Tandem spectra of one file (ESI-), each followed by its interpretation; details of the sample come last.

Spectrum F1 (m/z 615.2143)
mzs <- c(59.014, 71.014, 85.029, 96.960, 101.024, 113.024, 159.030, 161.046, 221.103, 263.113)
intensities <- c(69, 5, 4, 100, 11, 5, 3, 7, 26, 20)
annotation <- c("C2H3O2-", "C3H3O2-", NA, NA, "C4H5O3-", "C5H5O3-", NA, "C6H9O5-", "C9H17O6-", "C11H19O7-")
Interpretation: C24H39O18-; most likely C23H38O16 as [M+HCOO]-. No structure assigned. Collision energy 27.5.

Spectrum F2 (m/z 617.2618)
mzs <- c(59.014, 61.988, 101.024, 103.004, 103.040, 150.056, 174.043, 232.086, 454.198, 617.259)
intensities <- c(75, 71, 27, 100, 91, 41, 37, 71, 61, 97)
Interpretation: By mass alone: 150.056 C8H8NO2-, 103.040 C4H7O3-, 103.004 C3H3O4-, 101.024 C4H5O3-, 59.014 C2H3O2-. No confident formula. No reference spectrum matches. Collision energy 27.5.

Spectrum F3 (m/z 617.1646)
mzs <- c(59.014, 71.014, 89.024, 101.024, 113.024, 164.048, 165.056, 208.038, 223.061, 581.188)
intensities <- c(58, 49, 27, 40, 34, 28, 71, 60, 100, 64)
annotation <- c("C2H3O2-", "C3H3O2-", "C3H5O3-", "C4H5O3-", "C5H5O3-", "C9H8O3-•", "C9H9O3-", "C10H8O5-•", "C11H11O5-", "C27H33O14- (loss of HCl)")
Interpretation: Ion formula probably C27H34ClO14-. Collision energy 27.5.

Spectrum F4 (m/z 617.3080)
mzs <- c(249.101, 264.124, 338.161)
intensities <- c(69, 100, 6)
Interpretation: Ranked ion formulas (unconfirmed): C32H45N2O10- 0.45. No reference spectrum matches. Collision energy 27.5.

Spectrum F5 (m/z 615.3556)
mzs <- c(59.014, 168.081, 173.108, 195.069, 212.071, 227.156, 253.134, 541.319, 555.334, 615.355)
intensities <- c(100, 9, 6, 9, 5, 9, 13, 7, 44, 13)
annotation <- c("C2H3O2-", "C12H10N-", "C11H13N2-", NA, "C13H10NO2-", "C15H19N2-", "C16H17N2O-", "C33H41N4O3- (loss of C3H6O2)", "C34H43N4O3- (loss of C2H4O2)", "C36H47N4O5- precursor")
Interpretation: Ion formula probably C36H47N4O5-. Collision energy 27.5.

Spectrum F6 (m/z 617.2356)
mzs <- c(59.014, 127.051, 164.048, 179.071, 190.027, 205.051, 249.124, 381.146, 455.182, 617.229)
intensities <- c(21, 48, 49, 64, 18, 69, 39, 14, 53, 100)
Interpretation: By mass alone: 127.051 C5H7N2O2-, 59.014 C2H3O2-. No confident formula. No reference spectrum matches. Collision energy 27.5.

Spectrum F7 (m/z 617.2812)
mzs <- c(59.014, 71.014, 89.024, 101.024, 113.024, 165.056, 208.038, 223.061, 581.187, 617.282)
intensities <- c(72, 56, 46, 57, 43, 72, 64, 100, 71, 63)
annotation <- c("C2H3O2-", "C3H3O2-", "C3H5O3-", "C4H5O3-", "C5H5O3-", "C9H9O3-", "C10H8O5-•", "C11H11O5-", NA, "C29H45O14- precursor")
Interpretation: Ion formula probably C29H45O14-. Collision energy 27.5.
Ranked candidates for C28H44O12 [M+HCOO]-: Picrasinoside G, COC1=CC(C)C2CC3OC(OC4OC(CO)C(O)C(O)C4O)CC4C(C)(O)C(OC)C(O)C(C2(C)C1=O)C34C, p=15%; none of these, p=85%

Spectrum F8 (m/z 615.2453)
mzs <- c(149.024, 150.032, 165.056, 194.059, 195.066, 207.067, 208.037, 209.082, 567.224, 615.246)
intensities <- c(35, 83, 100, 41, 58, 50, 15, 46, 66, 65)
annotation <- c("C8H5O3-", "C8H6O3-•", "C9H9O3-", "C10H10O4-•", "C10H11O4-", "C11H11O4-", "C10H8O5-•", "C11H13O4-", "C31H35O10- (loss of CH4O2)", "C32H39O12- precursor")
Interpretation: C32H39O12-; most likely C32H40O12 as [M-H]-. No structure assigned. Collision energy 27.5.

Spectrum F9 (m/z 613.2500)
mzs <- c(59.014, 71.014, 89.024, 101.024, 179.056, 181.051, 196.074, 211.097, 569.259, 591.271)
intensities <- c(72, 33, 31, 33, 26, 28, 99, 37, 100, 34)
annotation <- c("C2H3O2-", "C3H3O2-", "C3H5O3-", "C4H5O3-", "C6H11O6-", "C9H9O4-", "C10H12O4-•", NA, NA, NA)
Interpretation: The ion is C29H41O14-. Likely class: Prenol lipids. Collision energy 27.5.

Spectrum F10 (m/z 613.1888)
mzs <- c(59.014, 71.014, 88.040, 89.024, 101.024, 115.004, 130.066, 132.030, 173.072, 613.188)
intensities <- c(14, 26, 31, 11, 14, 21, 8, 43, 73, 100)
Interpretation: By mass alone: 115.004 C4H3O4-, 101.024 C4H5O3-, 89.024 C3H5O3-, 88.040 C3H6NO2-, 71.014 C3H3O2-, 59.014 C2H3O2-. No confident formula. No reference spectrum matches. Collision energy 27.5.

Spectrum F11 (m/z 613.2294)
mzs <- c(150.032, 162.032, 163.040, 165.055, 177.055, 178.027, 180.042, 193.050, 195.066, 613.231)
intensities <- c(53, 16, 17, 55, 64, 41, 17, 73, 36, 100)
annotation <- c("C8H6O3-•", "C9H6O3-•", "C9H7O3-", "C9H9O3-", "C10H9O3-", "C9H6O4-•", "C9H8O4-•", "C10H9O4-", "C10H11O4-", "C32H37O12- precursor")
Interpretation: Ion formula probably C32H37O12-. Collision energy 27.5.
Ranked candidates for C32H38O12 [M-H]-: buddlenol C, COc1cc(C(O)C(CO)Oc2c(OC)cc(C3OCC4C(c5cc(OC)c(O)c(OC)c5)OCC34)cc2OC)ccc1O, p=18%; COc1cc(C(O)C(CO)Oc2c(OC)cc(C3OC(c4cc(OC)c(O)c(OC)c4)C4COCC34)cc2OC)ccc1O, p=4%; none of these, p=78%

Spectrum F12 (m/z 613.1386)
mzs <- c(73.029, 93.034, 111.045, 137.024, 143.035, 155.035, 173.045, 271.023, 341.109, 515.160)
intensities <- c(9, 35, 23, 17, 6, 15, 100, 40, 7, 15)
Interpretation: By mass alone: 111.045 C6H7O2-, 93.034 C6H5O-, 73.029 C3H5O2-. No confident formula. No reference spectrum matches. Collision energy 27.5.

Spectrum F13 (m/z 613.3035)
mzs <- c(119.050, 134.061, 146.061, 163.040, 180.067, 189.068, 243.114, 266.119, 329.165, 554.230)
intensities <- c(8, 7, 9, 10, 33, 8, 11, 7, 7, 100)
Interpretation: Neutral losses: C3H9N to 554.230. By mass alone: 119.050 C8H7O-. No confident formula. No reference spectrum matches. Collision energy 27.5.

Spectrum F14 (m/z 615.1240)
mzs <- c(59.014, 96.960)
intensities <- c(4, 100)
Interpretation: Reads as inorganic or metal-containing ion. Collision energy 27.5.

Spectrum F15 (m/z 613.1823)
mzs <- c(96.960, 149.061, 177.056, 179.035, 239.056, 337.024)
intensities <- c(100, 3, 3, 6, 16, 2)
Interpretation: Ranked ion formulas (unconfirmed): C25H33N4O12S- 0.17. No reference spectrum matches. Collision energy 27.5.

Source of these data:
Study organism: Selaginella moellendorffii
Instrument: Q Exactive
Project: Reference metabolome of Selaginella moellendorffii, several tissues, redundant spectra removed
